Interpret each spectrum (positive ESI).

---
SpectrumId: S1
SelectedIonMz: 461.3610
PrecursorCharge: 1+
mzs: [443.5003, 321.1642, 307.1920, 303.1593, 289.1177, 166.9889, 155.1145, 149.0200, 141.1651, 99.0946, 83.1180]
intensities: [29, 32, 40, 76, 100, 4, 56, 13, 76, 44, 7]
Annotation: Tentative composition C29H49O4+. This scan alone may not settle the call. Some main peaks are unassigned, so the spectrum may be mixed. It comes off at 3266 s.

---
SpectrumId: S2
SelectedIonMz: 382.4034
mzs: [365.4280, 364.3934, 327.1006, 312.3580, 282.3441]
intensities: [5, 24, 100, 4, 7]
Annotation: Tentative composition C25H52NO+. It comes off at 3277 s.

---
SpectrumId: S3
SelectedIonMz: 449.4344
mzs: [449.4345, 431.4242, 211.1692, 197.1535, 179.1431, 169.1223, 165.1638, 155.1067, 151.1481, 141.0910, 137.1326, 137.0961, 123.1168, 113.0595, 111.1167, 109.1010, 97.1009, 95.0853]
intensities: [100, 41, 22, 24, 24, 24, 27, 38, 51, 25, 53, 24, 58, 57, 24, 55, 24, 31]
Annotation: A weak lead: FA 30:2, C30H56O2, [M+H]+. This scan alone may not settle the call. (p = 0.69). It comes off at 3279 s.
Peaks: m/z 449.4345 C30H57O2+ (precursor); m/z 431.4242 C30H55O+; m/z 211.1692 C13H23O2+; m/z 197.1535 C12H21O2+; m/z 179.1431 C12H19O+; m/z 169.1223 C10H17O2+; m/z 165.1638 C12H21+; m/z 155.1067 C9H15O2+; m/z 151.1481 C11H19+; m/z 141.0910 C8H13O2+; m/z 137.1326 C10H17+; m/z 137.0961 C9H13O+; m/z 123.1168 C9H15+; m/z 113.0595 C6H9O2+; m/z 111.1167 C8H15+; m/z 109.1010 C8H13+; m/z 97.1009 C7H13+; m/z 95.0853 C7H11+

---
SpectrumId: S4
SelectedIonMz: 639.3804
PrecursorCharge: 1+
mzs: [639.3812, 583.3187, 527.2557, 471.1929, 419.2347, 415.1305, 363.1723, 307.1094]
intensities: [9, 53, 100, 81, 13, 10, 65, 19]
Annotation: Candidate ion formulas, none certain: C38H56O6P+ 0.45. Neutral losses: C4H8 to 583.3187. It comes off at 3280 s.

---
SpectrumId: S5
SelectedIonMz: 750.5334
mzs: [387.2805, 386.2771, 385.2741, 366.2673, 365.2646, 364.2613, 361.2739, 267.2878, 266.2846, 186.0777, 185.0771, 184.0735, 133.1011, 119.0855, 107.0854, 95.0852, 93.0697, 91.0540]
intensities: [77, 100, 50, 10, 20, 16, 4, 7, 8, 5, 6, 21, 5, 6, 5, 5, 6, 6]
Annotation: Low-mass fragments fit 119.0855 C9H11+, 95.0852 C7H11+, 93.0697 C7H9+, 91.0540 C7H7+. It comes off at 3280 s.

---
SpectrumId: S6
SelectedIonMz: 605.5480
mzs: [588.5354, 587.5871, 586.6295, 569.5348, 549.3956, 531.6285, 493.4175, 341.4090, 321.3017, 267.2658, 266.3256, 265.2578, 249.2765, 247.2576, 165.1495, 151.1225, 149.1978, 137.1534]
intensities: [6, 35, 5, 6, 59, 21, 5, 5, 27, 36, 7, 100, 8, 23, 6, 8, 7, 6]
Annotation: Ion formula C39H73O4+; adduct and structure open. This scan alone may not settle the call. It comes off at 3283 s.

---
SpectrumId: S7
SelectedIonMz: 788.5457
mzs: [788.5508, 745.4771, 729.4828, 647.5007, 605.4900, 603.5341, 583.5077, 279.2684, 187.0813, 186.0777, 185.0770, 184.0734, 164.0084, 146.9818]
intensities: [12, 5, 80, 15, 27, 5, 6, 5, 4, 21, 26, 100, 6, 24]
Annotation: Likely the lipid PS 36:2 (C42H78NO10P, [M+H]+). It comes off at 3290 s.

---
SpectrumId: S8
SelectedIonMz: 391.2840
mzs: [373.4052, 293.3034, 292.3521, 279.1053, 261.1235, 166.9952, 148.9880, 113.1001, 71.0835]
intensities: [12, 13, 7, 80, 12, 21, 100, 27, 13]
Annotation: Ion formula C24H39O4+; adduct and structure open. This scan alone may not settle the call. Some main peaks are unassigned, so the spectrum may be mixed. It comes off at 3310 s.

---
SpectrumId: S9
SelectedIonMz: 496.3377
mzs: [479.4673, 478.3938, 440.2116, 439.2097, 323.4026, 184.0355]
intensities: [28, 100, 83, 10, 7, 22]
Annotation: Ion formula C24H51NO7P+; adduct and structure open. This scan alone may not settle the call. Some main peaks are unassigned, so the spectrum may be mixed. It comes off at 3314 s.

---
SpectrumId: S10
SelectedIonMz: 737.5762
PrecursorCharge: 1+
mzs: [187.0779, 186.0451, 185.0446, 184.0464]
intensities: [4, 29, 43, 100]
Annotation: Tentative composition C39H82N2O8P+. This scan alone may not settle the call. It comes off at 3318 s.

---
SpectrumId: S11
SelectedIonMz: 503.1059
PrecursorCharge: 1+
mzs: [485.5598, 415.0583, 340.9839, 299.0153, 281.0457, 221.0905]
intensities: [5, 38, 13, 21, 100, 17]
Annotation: Likely siloxane background ion. This scan alone may not settle the call. (p = 0.93). It comes off at 3328 s.

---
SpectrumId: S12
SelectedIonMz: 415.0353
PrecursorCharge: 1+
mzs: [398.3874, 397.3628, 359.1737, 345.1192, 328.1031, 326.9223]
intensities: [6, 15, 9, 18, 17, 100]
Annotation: Likely inorganic or metal-containing ion. This scan alone may not settle the call. (p = 0.78). It comes off at 3329 s.

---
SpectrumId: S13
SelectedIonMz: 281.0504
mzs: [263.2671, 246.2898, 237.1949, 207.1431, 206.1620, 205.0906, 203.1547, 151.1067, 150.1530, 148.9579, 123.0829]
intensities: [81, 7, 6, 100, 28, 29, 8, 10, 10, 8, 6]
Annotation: Tentative composition C13H14ClN2OS+. This scan alone may not settle the call. Some main peaks are unassigned, so the spectrum may be mixed. It comes off at 3343 s.

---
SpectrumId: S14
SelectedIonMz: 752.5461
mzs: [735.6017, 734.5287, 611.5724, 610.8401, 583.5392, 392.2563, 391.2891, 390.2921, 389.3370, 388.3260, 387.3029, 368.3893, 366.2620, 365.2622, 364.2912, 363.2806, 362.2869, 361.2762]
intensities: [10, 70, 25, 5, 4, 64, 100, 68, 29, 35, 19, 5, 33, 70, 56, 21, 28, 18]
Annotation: Tentative composition C43H77NO7P+. The selected precursor is its M+2 isotope peak. It comes off at 3346 s.

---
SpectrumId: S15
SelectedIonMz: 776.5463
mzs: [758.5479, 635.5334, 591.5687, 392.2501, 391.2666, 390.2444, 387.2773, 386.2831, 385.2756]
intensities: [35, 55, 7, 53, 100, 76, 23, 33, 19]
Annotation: Tentative composition C41H79NO10P+. This scan alone may not settle the call. (p = 0.53). It comes off at 3347 s.
Peaks: m/z 591.5687 C39H75O3+; m/z 390.2444 C26H32NO2+; m/z 387.2773 C24H37NO3+•

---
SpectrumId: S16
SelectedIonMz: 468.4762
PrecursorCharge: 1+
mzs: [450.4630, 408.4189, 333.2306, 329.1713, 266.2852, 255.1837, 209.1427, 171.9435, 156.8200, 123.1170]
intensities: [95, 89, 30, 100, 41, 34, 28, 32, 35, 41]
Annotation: Tentative composition C30H62NO2+. It comes off at 3380 s.

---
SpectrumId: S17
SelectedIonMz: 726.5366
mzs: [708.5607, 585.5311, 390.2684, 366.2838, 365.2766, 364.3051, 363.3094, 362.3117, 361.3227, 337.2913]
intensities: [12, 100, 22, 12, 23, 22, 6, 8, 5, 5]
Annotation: Tentative composition C41H75NO7P+. The selected precursor is its M+2 isotope peak. It comes off at 3384 s.

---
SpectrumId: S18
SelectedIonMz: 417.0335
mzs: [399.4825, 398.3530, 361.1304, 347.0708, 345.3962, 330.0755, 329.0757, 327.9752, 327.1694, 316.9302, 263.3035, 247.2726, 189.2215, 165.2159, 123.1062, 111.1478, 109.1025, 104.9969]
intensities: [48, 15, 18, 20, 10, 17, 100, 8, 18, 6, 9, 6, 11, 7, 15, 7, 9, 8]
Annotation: Likely inorganic or metal-containing ion. This scan alone may not settle the call. (p = 0.78). It comes off at 3386 s.

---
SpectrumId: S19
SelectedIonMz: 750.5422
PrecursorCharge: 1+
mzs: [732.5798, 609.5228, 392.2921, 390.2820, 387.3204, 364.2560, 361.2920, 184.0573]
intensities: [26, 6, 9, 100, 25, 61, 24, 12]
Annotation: Tentative composition C43H77NO7P+. This scan alone may not settle the call. It comes off at 3403 s.

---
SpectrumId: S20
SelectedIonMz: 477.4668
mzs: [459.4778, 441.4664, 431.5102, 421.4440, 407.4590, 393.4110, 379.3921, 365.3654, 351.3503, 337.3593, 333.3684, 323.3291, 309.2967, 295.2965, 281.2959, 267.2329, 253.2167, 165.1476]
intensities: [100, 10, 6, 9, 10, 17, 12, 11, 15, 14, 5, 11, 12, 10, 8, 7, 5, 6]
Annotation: Ion formula C32H61O2+; adduct and structure open. This scan alone may not settle the call. Some main peaks are unassigned, so the spectrum may be mixed. It comes off at 3435 s.

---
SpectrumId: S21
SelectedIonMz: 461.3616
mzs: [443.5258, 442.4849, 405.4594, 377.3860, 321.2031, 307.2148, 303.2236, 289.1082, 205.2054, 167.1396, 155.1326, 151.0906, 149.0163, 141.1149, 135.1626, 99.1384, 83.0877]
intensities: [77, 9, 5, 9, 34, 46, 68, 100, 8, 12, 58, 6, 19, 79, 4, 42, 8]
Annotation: Ion formula C29H49O4+; adduct and structure open. This scan alone may not settle the call. Some main peaks are unassigned, so the spectrum may be mixed. It comes off at 3457 s.

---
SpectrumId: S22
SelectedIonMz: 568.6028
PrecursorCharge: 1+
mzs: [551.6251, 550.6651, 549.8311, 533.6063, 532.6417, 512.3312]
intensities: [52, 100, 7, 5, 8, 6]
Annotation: Ion formula C37H78NO2+; adduct and structure open. This scan alone may not settle the call. It comes off at 3472 s.

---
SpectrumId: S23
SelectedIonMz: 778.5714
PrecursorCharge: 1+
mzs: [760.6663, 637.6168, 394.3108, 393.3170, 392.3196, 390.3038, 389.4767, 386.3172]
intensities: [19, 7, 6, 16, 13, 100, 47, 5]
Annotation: Tentative composition C45H81NO7P+. This scan alone may not settle the call. (p = 0.78). It comes off at 3485 s.
Peaks: m/z 394.3108 C27H40NO+

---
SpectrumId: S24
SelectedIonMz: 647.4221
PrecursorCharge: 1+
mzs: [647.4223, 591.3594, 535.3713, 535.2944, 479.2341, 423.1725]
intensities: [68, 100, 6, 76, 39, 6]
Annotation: Candidate ion formulas, none certain: C30H63O14+ 0.30. Neutral losses: C4H8 to 591.3594. It comes off at 3485 s.

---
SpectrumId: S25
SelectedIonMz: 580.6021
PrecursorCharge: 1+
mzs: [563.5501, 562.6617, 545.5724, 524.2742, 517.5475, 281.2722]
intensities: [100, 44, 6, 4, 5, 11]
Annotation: Tentative composition C38H78NO2+. Some main peaks are unassigned, so the spectrum may be mixed. It comes off at 3488 s.

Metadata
Organism or sample type: Homo sapiens
Acquired on: LTQ Orbitrap Velos
Preparation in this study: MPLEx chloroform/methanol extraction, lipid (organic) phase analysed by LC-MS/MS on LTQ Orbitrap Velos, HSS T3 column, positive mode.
Treatment: icMERS-CoV infection
Extract: MPLEx chloroform phase (lipids)
Method: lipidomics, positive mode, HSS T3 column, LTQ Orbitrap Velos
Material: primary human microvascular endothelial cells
Time: 24 h
Dataset: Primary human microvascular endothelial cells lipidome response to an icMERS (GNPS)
